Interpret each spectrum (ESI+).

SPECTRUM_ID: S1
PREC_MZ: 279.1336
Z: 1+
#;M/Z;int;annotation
1;135.0811;38;
2;149.0239;96;C8H5O3+ loss of C6H14N2O
3;159.1167;38;C12H15+ loss of C2H4N2O4
4;173.0963;40;C12H13O+ loss of C2H6N2O3
5;216.1018;44;C13H14NO2+ loss of CH5NO2
6;219.0560;86;
7;219.1143;44;
8;221.1327;41;
9;233.1331;79;
10;234.1125;57;C13H16NO3+ loss of CH3NO
11;235.1446;50;C13H19N2O2+ loss of CO2
12;261.1242;213;C14H17N2O3+ loss of H2O
13;262.1096;49;
14;279.1359;1000;C14H19N2O4+ precursor
Assignment: Ion formula probably C14H19N2O4+. Estimated probability 0.84. tR 2.9 min.

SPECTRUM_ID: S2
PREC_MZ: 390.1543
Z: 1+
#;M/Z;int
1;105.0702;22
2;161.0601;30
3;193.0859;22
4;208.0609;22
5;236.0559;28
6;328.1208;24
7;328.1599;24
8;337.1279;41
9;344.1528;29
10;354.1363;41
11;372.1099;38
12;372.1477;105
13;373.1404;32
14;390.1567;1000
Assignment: Ion formula probably C20H24NO7+. tR 3.6 min.

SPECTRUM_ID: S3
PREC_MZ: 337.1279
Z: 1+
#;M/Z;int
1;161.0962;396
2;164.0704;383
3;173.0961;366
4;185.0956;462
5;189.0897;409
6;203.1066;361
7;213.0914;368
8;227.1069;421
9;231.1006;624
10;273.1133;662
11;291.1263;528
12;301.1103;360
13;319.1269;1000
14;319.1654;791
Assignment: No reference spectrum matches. No confident formula. Losses from the precursor: CH2O2 + H2O to 273.1133, C6H8O6 to 161.0962. tR 3.7 min.

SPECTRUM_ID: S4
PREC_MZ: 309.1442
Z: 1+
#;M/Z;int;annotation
1;84.0811;62;C5H10N+
2;97.0653;56;C6H9O+
3;203.1067;80;C13H15O2+ loss of C2H6N2O3
4;209.0990;50;
5;220.1331;129;C13H18NO2+ loss of C2H3NO3
6;228.1387;61;
7;246.1127;64;C14H16NO3+ loss of CH5NO2
8;263.1395;87;C14H19N2O3+ loss of CH2O2
9;264.1304;72;
10;265.1554;52;C14H21N2O3+ loss of CO2
11;291.1341;337;C15H19N2O4+ loss of H2O
12;291.1703;107;
13;292.1222;83;
14;309.1460;1000;C15H21N2O5+ precursor
Assignment: Ion formula probably C15H21N2O5+. Estimated probability 0.84. tR 3.2 min.

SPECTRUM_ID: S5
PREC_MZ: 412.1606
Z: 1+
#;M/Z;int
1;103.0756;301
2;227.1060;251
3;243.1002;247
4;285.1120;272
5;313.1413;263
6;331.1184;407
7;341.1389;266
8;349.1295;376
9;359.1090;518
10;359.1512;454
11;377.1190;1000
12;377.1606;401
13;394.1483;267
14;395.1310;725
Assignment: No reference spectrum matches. No confident formula. By mass alone: 103.0756 C5H11O2+. tR 3.8 min.

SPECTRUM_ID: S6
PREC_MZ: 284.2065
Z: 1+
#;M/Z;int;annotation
1;89.0602;722;C4H9O2+ loss of C8H21NO4
2;133.0860;609;C6H13O3+ loss of C6H17NO3
3;151.0965;53;C6H15O4+ loss of C6H15NO2
4;177.1124;96;
5;195.1232;41;C8H19O5+ loss of C4H11NO
6;239.1488;1000;C10H23O6+ loss of C2H7N
7;266.1501;47;
Assignment: Tentatively 3,6,9,12,15-Pentaoxaheptadecan-1-ol, CCOCCOCCOCCOCCOCCO (C12H26O6, [M+NH4]+). Class: Organooxygen compounds. Estimated probability 0.55. tR 3.0 min.
Structure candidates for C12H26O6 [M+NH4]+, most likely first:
  3,6,9,12,15-Pentaoxaheptadecan-1-ol, CCOCCOCCOCCOCCOCCO, p=0.55
  something else, p=0.45

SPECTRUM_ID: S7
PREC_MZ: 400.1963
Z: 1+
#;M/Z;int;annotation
1;97.0655;24;C6H9O+
2;122.0603;48;C7H8NO+
3;150.0912;107;C9H12NO+
4;168.1019;159;C9H14NO2+
5;301.1081;23;C17H17O5+ loss of C2H13NO3
6;319.1194;27;
7;329.1044;22;
8;337.1317;19;
9;347.1147;35;
10;354.1931;24;
11;365.1255;53;
12;382.1888;23;
13;383.1380;29;
14;400.1987;1000;C19H30NO8+ precursor
Assignment: Tentatively Onetine, CC1CC(O)(C(C)O)C(=O)OC2CCN(C)CC=C(COC(=O)C1(C)O)C2=O (C19H29NO8, [M+H]+). Estimated probability 0.60. tR 3.2 min.
Structure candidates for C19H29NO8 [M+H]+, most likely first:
  Onetine, CC1CC(O)(C(C)O)C(=O)OC2CCN(C)CC=C(COC(=O)C1(C)O)C2=O, p=0.60
  something else, p=0.40

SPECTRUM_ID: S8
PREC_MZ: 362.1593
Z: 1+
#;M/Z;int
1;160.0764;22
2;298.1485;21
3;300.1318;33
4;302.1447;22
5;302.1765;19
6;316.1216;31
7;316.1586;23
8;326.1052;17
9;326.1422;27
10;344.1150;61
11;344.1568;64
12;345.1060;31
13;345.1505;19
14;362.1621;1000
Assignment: Ion formula probably C19H24NO6+. tR 3.1 min.

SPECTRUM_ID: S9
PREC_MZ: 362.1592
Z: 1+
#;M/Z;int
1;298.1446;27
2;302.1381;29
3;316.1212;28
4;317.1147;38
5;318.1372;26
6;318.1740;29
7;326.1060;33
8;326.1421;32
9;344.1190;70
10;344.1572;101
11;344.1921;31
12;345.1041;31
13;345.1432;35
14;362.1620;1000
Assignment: Ion formula probably C19H24NO6+. tR 3.0 min.

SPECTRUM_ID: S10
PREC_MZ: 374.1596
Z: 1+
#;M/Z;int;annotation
1;146.0601;22;C9H8NO+
2;162.0545;37;C9H8NO2+
3;293.1021;24;C15H17O6+ loss of C5H7N
4;303.1227;28;C17H19O5+ loss of C3H5NO
5;311.1108;20;
6;312.1608;27;C19H22NO3+ loss of CH2O3
7;321.1329;33;C17H21O6+ loss of C3H3N
8;328.1540;24;C19H22NO4+ loss of CH2O2
9;330.1728;24;
10;339.1078;55;
11;339.1433;39;
12;356.1183;35;
13;356.1559;76;
14;374.1617;1000;C20H24NO6+ precursor
Assignment: Ion formula probably C20H24NO6+. Estimated probability 0.84. tR 3.7 min.

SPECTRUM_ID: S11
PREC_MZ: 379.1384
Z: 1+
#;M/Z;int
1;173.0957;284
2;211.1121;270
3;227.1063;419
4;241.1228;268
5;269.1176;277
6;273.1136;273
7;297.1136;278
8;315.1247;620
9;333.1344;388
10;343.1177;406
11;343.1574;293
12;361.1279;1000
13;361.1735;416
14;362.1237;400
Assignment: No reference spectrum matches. No confident formula. Losses from the precursor: H2O to 361.1279, 2 H2O to 343.1177, CH2O2 to 333.1344. tR 3.8 min.

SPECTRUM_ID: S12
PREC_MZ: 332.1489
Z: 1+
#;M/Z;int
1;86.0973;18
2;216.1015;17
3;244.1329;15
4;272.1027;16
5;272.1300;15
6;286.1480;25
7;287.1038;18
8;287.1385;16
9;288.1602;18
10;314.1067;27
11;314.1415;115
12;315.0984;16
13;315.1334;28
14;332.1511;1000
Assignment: Ion C18H22NO5+, likely [M+H]+ of C18H21NO5; structure open. tR 3.3 min.

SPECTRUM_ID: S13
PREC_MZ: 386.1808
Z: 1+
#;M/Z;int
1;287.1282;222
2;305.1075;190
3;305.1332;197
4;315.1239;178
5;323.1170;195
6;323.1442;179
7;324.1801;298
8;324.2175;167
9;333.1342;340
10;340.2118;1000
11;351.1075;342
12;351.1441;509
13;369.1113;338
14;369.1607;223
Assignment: Composition C18H28NO8+; not identified further. tR 3.7 min.

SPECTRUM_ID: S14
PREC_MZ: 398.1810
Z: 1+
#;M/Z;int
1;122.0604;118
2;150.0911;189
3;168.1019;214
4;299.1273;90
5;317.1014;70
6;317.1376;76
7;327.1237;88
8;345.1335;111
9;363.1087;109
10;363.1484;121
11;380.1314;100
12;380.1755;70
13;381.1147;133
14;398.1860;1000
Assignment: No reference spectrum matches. No confident formula. By mass alone: 122.0604 C7H8NO+. tR 3.3 min.

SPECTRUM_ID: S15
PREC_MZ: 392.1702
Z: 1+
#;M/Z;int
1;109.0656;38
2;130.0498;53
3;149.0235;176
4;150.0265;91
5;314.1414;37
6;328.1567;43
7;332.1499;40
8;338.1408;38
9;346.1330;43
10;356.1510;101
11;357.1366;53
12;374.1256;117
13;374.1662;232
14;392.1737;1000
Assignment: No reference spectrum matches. No confident formula. Losses from the precursor: 2 H2O to 356.1510, C2H4O2 to 332.1499. By mass alone: 130.0498 C5H8NO3+. tR 3.6 min.

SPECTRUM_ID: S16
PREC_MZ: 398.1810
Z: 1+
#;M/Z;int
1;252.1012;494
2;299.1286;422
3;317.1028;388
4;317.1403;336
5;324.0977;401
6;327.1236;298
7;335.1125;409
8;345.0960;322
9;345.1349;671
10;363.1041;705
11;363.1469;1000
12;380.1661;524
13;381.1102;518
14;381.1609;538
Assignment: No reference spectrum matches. No confident formula. tR 3.5 min.

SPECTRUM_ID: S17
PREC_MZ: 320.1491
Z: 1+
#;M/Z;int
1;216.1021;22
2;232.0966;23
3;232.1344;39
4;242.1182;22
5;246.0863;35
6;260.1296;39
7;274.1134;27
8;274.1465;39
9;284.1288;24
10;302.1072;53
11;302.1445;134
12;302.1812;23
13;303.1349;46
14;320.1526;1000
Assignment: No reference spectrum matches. No confident formula. Losses from the precursor: 2 H2O to 284.1288, C2H4O2 to 260.1296. tR 3.3 min.

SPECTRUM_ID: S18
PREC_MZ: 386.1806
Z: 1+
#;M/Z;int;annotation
1;106.0656;90;C7H8N+
2;151.0758;66;C9H11O2+
3;305.1036;62;
4;305.1404;73;
5;323.1136;63;C16H19O7+ loss of C2H9NO
6;324.1811;149;C17H26NO5+ loss of CH2O3
7;333.0980;74;
8;333.1356;103;
9;340.1759;179;C17H26NO6+ loss of CH2O2
10;351.1066;171;
11;351.1448;139;C18H23O7+ loss of H2O + NH3
12;369.1142;119;
13;369.1567;68;
14;386.1807;1000;C18H28NO8+ precursor
Assignment: Ion C18H28NO8+, likely [M+H]+ of C18H27NO8; structure open. Estimated probability 0.78. tR 3.4 min.

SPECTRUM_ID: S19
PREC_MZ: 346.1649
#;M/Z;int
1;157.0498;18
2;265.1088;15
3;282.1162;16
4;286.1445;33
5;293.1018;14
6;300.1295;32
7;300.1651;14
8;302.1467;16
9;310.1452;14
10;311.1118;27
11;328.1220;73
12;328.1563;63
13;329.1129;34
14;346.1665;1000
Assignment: Ion formula probably C19H24NO5+. tR 3.5 min.

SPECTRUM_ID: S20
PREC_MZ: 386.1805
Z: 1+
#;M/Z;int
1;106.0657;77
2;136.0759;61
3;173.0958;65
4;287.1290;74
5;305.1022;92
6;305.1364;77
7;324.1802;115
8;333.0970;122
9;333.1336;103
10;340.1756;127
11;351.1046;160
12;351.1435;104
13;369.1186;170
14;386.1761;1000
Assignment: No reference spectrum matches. No confident formula. Losses from the precursor: H2O + NH3 to 351.1435, CH2O2 to 340.1756. By mass alone: 136.0759 C8H10NO+, 106.0657 C7H8N+. Commonly read as 136.0759 (tyrosine immonium), though other structures fit. tR 3.1 min.

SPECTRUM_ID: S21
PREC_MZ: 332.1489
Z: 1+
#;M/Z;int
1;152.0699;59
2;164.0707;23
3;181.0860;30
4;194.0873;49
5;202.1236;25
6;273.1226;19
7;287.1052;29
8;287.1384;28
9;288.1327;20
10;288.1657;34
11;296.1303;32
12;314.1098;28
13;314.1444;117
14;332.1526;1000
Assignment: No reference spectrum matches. No confident formula. tR 3.1 min.

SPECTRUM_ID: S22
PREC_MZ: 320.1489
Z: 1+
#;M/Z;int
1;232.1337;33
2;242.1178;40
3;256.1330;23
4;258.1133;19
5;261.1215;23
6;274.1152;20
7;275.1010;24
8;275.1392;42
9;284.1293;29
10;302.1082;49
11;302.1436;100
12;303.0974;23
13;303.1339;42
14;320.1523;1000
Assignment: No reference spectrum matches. No confident formula. Losses from the precursor: 2 H2O to 284.1293, CH2O2 + H2O to 256.1330. tR 3.2 min.

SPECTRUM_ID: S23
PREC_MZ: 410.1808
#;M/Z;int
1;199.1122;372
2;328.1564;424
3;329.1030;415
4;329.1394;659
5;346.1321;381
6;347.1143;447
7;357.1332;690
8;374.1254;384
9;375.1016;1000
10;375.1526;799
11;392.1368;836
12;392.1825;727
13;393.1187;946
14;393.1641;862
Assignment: Composition C20H28NO8+; not identified further. tR 3.6 min.

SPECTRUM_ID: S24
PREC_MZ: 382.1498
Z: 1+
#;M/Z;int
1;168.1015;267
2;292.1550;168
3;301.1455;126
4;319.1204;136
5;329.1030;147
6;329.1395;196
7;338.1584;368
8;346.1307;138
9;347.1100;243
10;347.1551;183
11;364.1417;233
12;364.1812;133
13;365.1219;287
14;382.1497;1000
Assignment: Ion formula probably C18H24NO8+. This scan alone may not settle the call. tR 3.5 min.

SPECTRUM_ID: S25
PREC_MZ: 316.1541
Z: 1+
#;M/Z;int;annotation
1;83.0500;20;C5H7O+
2;87.0446;42;C4H7O2+
3;100.0761;67;C5H10NO+
4;111.0444;57;C6H7O2+
5;136.0758;188;C8H10NO+ loss of C10H12O3
6;181.0861;27;C10H13O3+ loss of C8H9NO
7;212.1069;20;C14H14NO+ loss of C4H8O3
8;272.1379;19;
9;280.1319;21;
10;285.1240;26;
11;298.1135;47;
12;298.1467;43;
13;299.1075;23;
14;316.1565;1000;C18H22NO4+ precursor
Assignment: Ion C18H22NO4+, likely [M+H]+ of C18H21NO4; structure open. Estimated probability 0.88. tR 3.2 min.
Structure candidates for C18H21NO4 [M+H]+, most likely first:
  oxycodone, COc1ccc2c3c1OC1C(=O)CCC4(O)C(C2)N(C)CCC314, p=0.09
  CC1=C(C)CC(C(=O)NCC(=O)c2ccccc2)C(C(=O)O)C1, p=0.03
  something else, p=0.88

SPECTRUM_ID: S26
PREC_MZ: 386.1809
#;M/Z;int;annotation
1;109.0652;271;C7H9O+
2;227.1067;270;C15H15O2+ loss of C3H13NO6
3;245.1175;329;C15H17O3+ loss of C3H11NO5
4;287.1276;312;C17H19O4+ loss of CH9NO4
5;305.1024;381;C16H17O6+ loss of C2H11NO2
6;305.1385;339;C17H21O5+ loss of CH7NO3
7;315.1238;265;C18H19O5+ loss of H9NO3
8;323.1113;456;
9;333.0970;483;
10;333.1342;805;C18H21O6+ loss of 2 H2O + NH3
11;340.1730;271;
12;351.1067;800;
13;351.1441;1000;C18H23O7+ loss of H2O + NH3
14;369.1130;730;
Assignment: Ion formula probably C18H28NO8+. Estimated probability 0.88. tR 3.5 min.

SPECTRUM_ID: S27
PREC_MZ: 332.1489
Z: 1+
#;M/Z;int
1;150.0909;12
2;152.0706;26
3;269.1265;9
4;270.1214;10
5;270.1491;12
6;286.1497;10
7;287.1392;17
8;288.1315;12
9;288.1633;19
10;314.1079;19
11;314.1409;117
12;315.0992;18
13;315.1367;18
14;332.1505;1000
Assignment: Composition C18H22NO5+; not identified further. tR 3.2 min.

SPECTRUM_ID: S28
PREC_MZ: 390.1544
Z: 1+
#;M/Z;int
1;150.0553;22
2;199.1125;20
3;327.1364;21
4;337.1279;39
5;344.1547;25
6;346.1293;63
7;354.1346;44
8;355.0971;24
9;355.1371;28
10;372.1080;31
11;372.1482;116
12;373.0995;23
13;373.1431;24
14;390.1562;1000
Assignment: Ion formula probably C20H24NO7+. tR 3.3 min.

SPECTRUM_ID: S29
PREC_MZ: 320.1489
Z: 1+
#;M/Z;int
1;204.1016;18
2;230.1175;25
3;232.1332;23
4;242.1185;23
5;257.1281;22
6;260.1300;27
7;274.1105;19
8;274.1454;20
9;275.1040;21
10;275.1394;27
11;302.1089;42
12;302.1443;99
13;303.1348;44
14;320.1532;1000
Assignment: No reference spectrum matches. No confident formula. Losses from the precursor: CH2O2 to 274.1454. tR 3.1 min.

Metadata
Source given for the study: environmental samples
Acquired on: Q Exactive
Preparation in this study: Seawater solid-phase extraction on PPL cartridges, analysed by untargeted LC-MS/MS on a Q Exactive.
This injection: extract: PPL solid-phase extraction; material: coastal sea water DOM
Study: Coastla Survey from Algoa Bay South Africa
